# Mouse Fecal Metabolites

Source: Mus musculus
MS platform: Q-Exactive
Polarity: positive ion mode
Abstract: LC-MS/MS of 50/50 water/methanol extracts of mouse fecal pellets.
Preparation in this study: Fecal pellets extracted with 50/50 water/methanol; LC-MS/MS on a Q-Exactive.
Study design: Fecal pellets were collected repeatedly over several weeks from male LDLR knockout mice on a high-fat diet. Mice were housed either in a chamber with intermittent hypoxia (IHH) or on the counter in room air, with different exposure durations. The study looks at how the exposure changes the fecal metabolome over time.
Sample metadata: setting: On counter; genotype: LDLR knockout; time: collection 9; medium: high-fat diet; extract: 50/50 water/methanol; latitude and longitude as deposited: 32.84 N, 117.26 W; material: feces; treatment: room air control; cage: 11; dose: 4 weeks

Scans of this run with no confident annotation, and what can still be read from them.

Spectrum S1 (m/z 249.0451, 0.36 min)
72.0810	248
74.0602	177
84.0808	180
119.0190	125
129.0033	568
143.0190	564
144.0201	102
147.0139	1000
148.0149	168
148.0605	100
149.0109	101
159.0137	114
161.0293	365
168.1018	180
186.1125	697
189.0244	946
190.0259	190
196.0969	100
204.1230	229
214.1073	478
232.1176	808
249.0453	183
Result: Losses from the precursor: C2H4O2 to 189.0244. Formula: undetermined. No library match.

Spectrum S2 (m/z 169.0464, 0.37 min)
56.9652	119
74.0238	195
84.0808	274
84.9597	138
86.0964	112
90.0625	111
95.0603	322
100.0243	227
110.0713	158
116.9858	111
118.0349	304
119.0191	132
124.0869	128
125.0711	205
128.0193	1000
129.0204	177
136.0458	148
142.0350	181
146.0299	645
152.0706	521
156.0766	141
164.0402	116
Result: Losses from the precursor: HCN to 142.0350. Small ions: 95.0603 C5H7N2+. Formula: undetermined. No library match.

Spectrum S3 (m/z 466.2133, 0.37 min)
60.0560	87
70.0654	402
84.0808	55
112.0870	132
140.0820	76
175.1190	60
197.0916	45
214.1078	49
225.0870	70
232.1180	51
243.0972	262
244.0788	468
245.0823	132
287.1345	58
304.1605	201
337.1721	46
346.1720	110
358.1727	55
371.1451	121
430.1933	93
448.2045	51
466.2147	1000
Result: C17H32N5O10+; most likely C17H31N5O10 as [M+H]+. No structure assigned.
Possible structures for C17H31N5O10 [M+H]+ (probability): N=C(N)NCCCC(NCC(=O)C(O)C(O)C(O)CO)C(=O)NC(CCC(=O)O)C(=O)O (in silico): 0.10; NC(N)=NCCCC(NCC1(O)OCC(O)C(O)C1O)C(=O)NC(CCC(=O)O)C(=O)O (in silico): 0.07; other: 0.83
Annotated peaks: 70.0654 C4H8N+; 84.0808 C5H10N+; 112.0870 C5H10N3+; 140.0820 C6H10N3O+; 175.1190 C6H15N4O2+; 197.0916 C9H13N2O3+; 225.0870 C10H13N2O4+; 243.0972 C10H15N2O5+; 304.1605 C11H22N5O5+; 337.1721 C12H25N4O7+; 371.1451 C16H23N2O8+ (CH9N3O2 lost); 430.1933 C17H28N5O8+ (2 H2O lost); 448.2045 C17H30N5O9+ (H2O lost); 466.2147 precursor

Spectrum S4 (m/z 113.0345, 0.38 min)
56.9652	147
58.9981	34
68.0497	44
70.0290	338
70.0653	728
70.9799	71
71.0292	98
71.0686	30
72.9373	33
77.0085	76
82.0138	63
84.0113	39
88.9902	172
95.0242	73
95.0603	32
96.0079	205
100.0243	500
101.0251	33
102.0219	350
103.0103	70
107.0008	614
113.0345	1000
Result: C4H5N2O2+; most likely C4H4N2O2 as [M+H]+. No structure assigned. Much of the strong signal is not assigned to this ion.

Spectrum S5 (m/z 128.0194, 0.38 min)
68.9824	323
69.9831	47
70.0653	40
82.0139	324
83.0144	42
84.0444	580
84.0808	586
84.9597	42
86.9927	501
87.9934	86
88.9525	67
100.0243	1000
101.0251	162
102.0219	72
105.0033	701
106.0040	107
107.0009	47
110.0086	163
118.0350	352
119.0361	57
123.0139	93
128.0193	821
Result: Reads as magnesium adduct ion (MgC3H6NO3+).

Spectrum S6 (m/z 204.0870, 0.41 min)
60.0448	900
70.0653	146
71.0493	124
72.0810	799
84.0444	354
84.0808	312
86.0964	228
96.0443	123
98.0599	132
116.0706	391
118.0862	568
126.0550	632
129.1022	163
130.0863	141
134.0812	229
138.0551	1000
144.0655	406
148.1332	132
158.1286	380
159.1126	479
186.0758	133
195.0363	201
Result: Tentatively N-acetylglucosamine, CC(=O)NC1C(O)OC(CO)C(O)C1O or a related isomer (C8H15NO6, [M+H-H2O]+).
Possible structures (probability): N-acetylglucosamine, CC(=O)NC1C(O)OC(CO)C(O)C1O as [M+H-H2O]+: 0.24; CC(=O)NC1C2COC(O2)C(O)C1O as [M+H]+: 0.03; other: 0.73
Annotated peaks: 60.0448 C2H6NO+; 70.0653 C4H8N+; 71.0493 C4H7O+; 72.0810 C4H10N+; 84.0444 C4H6NO+; 84.0808 C5H10N+; 86.0964 C5H12N+; 96.0443 C5H6NO+; 98.0599 C5H8NO+; 116.0706 C5H10NO2+ (C3H4O3 lost); 118.0862 C5H12NO2+ (C3H2O3 lost); 126.0550 C6H8NO2+ (C2H6O3 lost); 130.0863 C6H12NO2+ (C2H2O3 lost); 134.0812 C5H12NO3+ (C3H2O2 lost); 138.0551 C7H8NO2+ (CH6O3 lost); 144.0655 C6H10NO3+ (C2H4O2 lost); 186.0758 C8H12NO4+ (H2O lost)

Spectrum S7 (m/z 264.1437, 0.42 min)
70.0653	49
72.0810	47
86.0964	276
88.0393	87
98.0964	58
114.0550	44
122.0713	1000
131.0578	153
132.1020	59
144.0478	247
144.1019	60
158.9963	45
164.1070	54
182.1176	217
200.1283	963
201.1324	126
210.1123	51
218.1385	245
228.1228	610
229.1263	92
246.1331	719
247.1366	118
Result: C11H22NO6+; most likely C11H21NO6 as [M+H]+. No structure assigned.
Possible structures for C11H21NO6 [M+H]+ (probability): CC(C)CC(NCC(=O)C(O)C(O)CO)C(=O)O: 0.19; CC(C)CC(NCC1(O)OCC(O)C1O)C(=O)O (in silico): 0.06; other: 0.75
Annotated peaks: 70.0653 C4H8N+; 72.0810 C4H10N+; 86.0964 C5H12N+; 88.0393 C3H6NO2+; 98.0964 C6H12N+; 114.0550 C5H8NO2+; 132.1020 C6H14NO2+; 144.1019 C7H14NO2+; 164.1070 C10H14NO+; 182.1176 C10H16NO2+ (CH6O4 lost); 200.1283 C10H18NO3+ (CH2O2 + H2O lost); 210.1123 C11H16NO3+ (3 H2O lost); 218.1385 C10H20NO4+ (CH2O2 lost); 228.1228 C11H18NO4+ (2 H2O lost); 246.1331 C11H20NO5+ (H2O lost)

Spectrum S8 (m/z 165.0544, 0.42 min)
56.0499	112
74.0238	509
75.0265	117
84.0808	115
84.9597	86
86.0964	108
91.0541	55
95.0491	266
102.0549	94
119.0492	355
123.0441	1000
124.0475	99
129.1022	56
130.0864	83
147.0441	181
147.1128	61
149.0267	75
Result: Losses from the precursor: H2O to 147.0441, C2H2O to 123.0441, CH2O2 to 119.0492. Small ions: 102.0549 C4H8NO2+, 91.0541 C7H7+, 86.0964 C5H12N+, 56.0499 C3H6N+. Formula: undetermined. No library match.
